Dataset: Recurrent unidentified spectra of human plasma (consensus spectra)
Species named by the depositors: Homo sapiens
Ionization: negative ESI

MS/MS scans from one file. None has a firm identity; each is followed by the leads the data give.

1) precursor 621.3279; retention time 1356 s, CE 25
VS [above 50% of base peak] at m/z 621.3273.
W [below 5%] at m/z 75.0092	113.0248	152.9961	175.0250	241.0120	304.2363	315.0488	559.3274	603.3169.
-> Best ion formula, uncertain: C33H49O11-.
Peaks:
75.0092 C2H3O3-
113.0248 C5H5O3-
175.0250 C6H7O6-
559.3274 C32H47O8- (loss of CH2O3)
603.3169 C33H47O10- (loss of H2O)
621.3273 precursor

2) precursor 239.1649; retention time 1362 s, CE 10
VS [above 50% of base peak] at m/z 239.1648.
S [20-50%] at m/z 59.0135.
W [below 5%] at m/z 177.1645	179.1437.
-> Ion C14H23O3-, likely [M-H]- of C14H24O3; structure open.
Peaks:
59.0135 C2H3O2-
177.1645 C13H21- (loss of CH2O3)
179.1437 C12H19O- (loss of C2H4O2)
239.1648 precursor

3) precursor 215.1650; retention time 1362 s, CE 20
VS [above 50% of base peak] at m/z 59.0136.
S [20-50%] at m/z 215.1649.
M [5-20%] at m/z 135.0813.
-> [M-H]- of C12H24O3; a weak lead is 3-hydroxylauric acid, CCCCCCCCCC(O)CC(=O)O or something close to it.
Possible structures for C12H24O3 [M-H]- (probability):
3-hydroxylauric acid, CCCCCCCCCC(O)CC(=O)O (59%)
none of these (41%)
Peaks:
59.0136 C2H3O2-
135.0813 C9H11O- (loss of C3H12O2)
215.1649 precursor

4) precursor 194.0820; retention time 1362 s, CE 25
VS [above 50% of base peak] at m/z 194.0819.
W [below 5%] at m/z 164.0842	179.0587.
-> Ion C10H12NO3-, likely [M-H]- of C10H13NO3; structure open.
Peaks:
179.0587 C9H9NO3-•
194.0819 precursor

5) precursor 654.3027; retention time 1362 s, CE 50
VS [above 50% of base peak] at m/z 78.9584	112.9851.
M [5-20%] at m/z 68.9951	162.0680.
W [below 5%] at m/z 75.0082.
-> Best ion formula, uncertain: C30H50NNaO11P-. Another ion of the same compound would help confirm this.
Peaks:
68.9951 CH2NaO2-
75.0082 C2H3O3-
78.9584 O3P-
112.9851 C2H2NaO4-

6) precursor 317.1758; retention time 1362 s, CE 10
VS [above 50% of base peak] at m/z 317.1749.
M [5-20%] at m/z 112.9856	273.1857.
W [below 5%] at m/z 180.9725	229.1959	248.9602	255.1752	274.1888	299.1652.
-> Ion C19H25O4-, likely [M-H]- of C19H26O4; structure open.
Possible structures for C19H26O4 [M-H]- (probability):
CC(=CC(=O)O)CCC1C(C)CCC2(C)C(C(=O)O)=CC=CC12 (16%)
none of these (84%)
Peaks:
229.1959 C17H25- (loss of C2O4)
255.1752 C18H23O- (loss of CH2O3)
273.1857 C18H25O2- (loss of CO2)
299.1652 C19H23O3- (loss of H2O)
317.1749 precursor

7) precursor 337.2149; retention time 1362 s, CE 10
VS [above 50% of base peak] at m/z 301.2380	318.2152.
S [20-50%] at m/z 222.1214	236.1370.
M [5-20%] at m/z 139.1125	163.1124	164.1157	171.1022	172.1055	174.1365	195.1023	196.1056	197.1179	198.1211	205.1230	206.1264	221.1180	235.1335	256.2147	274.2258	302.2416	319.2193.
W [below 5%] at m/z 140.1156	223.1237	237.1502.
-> Neutral losses: HCl to 301.2380. Low-mass fragments fit 163.1124 C11H15O-, 139.1125 C9H15O-.

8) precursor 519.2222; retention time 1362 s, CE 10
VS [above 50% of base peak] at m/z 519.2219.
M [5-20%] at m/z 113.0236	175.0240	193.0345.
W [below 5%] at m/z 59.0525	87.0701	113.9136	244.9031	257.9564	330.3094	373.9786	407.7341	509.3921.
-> Ranked ion formulas (unconfirmed): C20H40O13P-, score 0.51; C27H35O10-, score 0.25. Assuming C20H40O13P-: assigned ions: 193.0345 C6H9O7-, 175.0240 C6H7O6-, 113.0236 C5H5O3-.

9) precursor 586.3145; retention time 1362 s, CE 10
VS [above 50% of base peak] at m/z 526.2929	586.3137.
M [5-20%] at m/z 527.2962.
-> Best ion formula, uncertain: C29H49NO9P-.
Peaks:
526.2929 C27H45NO7P- (loss of C2H4O2)
586.3137 precursor

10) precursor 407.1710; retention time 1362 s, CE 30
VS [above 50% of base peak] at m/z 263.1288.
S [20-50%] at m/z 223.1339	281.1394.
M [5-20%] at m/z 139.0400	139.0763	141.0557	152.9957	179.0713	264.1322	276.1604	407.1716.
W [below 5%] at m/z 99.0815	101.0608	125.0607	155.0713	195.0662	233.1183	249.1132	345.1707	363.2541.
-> Best ion formula, uncertain: C21H27O8-.
Peaks:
99.0815 C6H11O-
101.0608 C5H9O2-
125.0607 C7H9O2-
139.0400 C7H7O3-
139.0763 C8H11O2-
141.0557 C7H9O3-
155.0713 C8H11O3-
179.0713 C10H11O3-
195.0662 C10H11O4-
223.1339 C13H19O3-
233.1183 C14H17O3-
249.1132 C14H17O4-
263.1288 C15H19O4-
281.1394 C15H21O5-
345.1707 C20H25O5- (loss of CH2O3)
407.1716 precursor

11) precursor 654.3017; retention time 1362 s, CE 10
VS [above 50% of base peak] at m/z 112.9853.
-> Best ion formula, uncertain: C30H50NNaO11P-. Another ion of the same compound would help confirm this.
Peaks:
112.9853 C2H2NaO4-

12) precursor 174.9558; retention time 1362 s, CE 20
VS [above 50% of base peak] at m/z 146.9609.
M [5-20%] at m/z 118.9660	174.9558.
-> Reads as calcium adduct ion (CaC3H3O6-).

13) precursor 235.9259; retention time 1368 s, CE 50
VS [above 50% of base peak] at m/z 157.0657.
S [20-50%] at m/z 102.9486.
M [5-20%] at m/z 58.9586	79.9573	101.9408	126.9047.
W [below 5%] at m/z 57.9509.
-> Likely inorganic or metal-containing ion.

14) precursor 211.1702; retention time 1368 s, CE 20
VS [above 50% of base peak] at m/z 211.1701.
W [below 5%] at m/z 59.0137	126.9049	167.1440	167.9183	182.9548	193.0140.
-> Ion C13H23O2-, likely [M-H]- of C13H24O2; structure open.

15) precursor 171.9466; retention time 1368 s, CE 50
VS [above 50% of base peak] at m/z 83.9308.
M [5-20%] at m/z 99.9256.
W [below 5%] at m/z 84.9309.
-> Likely inorganic or metal-containing ion.

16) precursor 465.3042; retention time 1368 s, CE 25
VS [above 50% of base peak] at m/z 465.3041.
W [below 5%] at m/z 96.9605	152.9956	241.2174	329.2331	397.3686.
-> Likely cholesterol sulfate, CC(C)CCCC(C)C1CCC2C3CC=C4CC(OS(=O)(=O)O)CCC4(C)C3CCC12C or a close isomer (C27H46O4S, [M-H]-). Class: Steroids and steroid derivatives.
Possible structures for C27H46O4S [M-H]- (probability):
CC(CCC(C)(C)C)C1CCC2C3CC=C4CC(OS(=O)(=O)O)CCC4(C)C3CCC12C (18%)
cholesterol sulfate, CC(C)CCCC(C)C1CCC2C3CC=C4CC(OS(=O)(=O)O)CCC4(C)C3CCC12C (16%)
CC(C)CCCC(C)C1CCC2C3CC=C4C(OS(=O)(=O)O)CCCC4(C)C3CCC12C (15%)
CC(C)CCCC(C)C1CC2C3CC=C4CC(OS(=O)(=O)O)CCC4(C)C3CCC2(C)C1 (9%)
CC(C)CCCC(C)C1CCC2C3CC=C4CCCC(OS(=O)(=O)O)C4(C)C3CCC12C (6%)
none of these (36%)
Peaks:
96.9605 HO4S-
241.2174 C15H29O2-
465.3041 precursor

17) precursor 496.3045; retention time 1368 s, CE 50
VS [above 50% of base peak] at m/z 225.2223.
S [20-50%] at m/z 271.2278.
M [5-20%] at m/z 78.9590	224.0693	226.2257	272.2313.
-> Ranked ion formulas (unconfirmed): C23H47NO8P-, score 0.87. Assuming C23H47NO8P-: main product ions: 271.2278 C16H31O3-, 225.2223 C15H29O-, 224.0693 C7H15NO5P-, 78.9590 O3P-.

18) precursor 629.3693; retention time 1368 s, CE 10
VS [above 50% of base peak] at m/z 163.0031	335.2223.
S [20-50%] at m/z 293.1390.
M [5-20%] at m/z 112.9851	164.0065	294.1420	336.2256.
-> Best ion formula, uncertain: C36H53O9-.
Peaks:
293.1390 C16H21O5-
335.2223 C20H31O4-

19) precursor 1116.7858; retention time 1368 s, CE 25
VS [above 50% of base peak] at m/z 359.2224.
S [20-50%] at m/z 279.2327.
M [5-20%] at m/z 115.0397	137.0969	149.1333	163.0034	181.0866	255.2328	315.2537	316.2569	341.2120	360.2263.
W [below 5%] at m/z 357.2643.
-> Low-mass fragments fit 149.1333 C11H17-, 137.0969 C9H13O-, 115.0397 C5H7O3-.
